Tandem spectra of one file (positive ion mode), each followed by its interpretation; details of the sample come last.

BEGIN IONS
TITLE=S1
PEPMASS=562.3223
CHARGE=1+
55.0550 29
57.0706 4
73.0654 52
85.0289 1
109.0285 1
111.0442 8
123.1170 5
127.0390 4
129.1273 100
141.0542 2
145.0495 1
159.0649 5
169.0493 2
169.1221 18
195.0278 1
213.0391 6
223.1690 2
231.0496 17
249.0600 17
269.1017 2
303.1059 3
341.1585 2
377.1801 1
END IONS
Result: Tentative composition C27H48NO11+. Retention time: 441 s.
Peak formulas, by exact mass: m/z 249.0600 C9H13O8+; m/z 231.0496 C9H11O7+; m/z 213.0391 C9H9O6+; m/z 169.1221 C10H17O2+; m/z 159.0649 C7H11O4+; m/z 129.1273 C8H17O+; m/z 127.0390 C6H7O3+; m/z 123.1170 C9H15+; m/z 111.0442 C6H7O2+; m/z 73.0654 C4H9O+; m/z 55.0550 C4H7+

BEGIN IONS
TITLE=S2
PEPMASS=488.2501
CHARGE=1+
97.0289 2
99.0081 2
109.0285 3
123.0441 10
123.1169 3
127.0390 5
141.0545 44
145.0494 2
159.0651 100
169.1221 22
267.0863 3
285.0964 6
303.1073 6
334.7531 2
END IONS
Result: Ranked ion formulas (unconfirmed): C23H38NO10+, score 0.68. Top candidate: [M+NH4]+ of C23H34O10. If C23H38NO10+: main product ions: 303.1073 C13H19O8+, 285.0964 C13H17O7+, 169.1221 C10H17O2+, 159.0651 C7H11O4+, 141.0545 C7H9O3+, 127.0390 C6H7O3+, 123.0441 C7H7O2+. Retention time: 368 s.

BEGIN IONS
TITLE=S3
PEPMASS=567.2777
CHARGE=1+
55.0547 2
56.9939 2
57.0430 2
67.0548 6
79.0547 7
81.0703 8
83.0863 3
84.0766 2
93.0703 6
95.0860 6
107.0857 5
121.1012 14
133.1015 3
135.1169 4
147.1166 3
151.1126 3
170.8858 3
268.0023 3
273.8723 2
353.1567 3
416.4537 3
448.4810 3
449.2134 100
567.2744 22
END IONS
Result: Tentative composition C27H44NaO11+. Retention time: 444 s.
Peak formulas, by exact mass: m/z 567.2744 C27H44NaO11+ precursor; m/z 449.2134 C22H34NaO8+ (loss of C5H10O3); m/z 135.1169 C10H15+; m/z 121.1012 C9H13+; m/z 107.0857 C8H11+; m/z 95.0860 C7H11+; m/z 93.0703 C7H9+; m/z 81.0703 C6H9+; m/z 79.0547 C6H7+; m/z 67.0548 C5H7+

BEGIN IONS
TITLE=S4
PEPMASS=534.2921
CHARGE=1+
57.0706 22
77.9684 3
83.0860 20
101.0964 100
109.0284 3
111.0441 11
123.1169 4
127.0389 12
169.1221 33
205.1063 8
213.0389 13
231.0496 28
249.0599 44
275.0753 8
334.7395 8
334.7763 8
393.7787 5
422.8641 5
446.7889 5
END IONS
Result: Tentative composition C25H44NO11+. Another ion of the same compound would help confirm this. Retention time: 400 s.
Peak formulas, by exact mass: m/z 275.0753 C11H15O8+; m/z 249.0599 C9H13O8+; m/z 231.0496 C9H11O7+; m/z 213.0389 C9H9O6+; m/z 205.1063 C9H17O5+; m/z 169.1221 C10H17O2+; m/z 127.0389 C6H7O3+; m/z 123.1169 C9H15+; m/z 111.0441 C6H7O2+; m/z 101.0964 C6H13O+; m/z 83.0860 C6H11+; m/z 57.0706 C4H9+

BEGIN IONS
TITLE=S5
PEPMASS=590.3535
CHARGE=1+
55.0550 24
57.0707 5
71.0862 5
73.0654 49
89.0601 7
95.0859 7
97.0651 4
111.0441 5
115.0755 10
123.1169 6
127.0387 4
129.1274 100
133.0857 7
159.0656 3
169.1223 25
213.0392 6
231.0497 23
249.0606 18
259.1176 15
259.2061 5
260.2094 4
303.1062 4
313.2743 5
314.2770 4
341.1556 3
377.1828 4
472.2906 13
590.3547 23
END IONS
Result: Tentative composition C29H52NO11+. This spectrum alone may not be enough to confirm it. Retention time: 443 s.
Peak formulas, by exact mass: m/z 590.3547 C29H52NO11+ precursor; m/z 472.2906 C24H42NO8+ (loss of C5H10O3); m/z 377.1828 C17H29O9+; m/z 313.2743 C19H37O3+; m/z 259.2061 C18H27O+; m/z 259.1176 C12H19O6+; m/z 249.0606 C9H13O8+; m/z 231.0497 C9H11O7+; m/z 213.0392 C9H9O6+; m/z 169.1223 C10H17O2+; m/z 133.0857 C6H13O3+; m/z 129.1274 C8H17O+; m/z 123.1169 C9H15+; m/z 115.0755 C6H11O2+; m/z 111.0441 C6H7O2+; m/z 95.0859 C7H11+; m/z 89.0601 C4H9O2+; m/z 73.0654 C4H9O+; m/z 71.0862 C5H11+; m/z 57.0707 C4H9+; m/z 55.0550 C4H7+

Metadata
Sample origin: Anethum foeniculum
Instrument: Orbitrap Fusion
Run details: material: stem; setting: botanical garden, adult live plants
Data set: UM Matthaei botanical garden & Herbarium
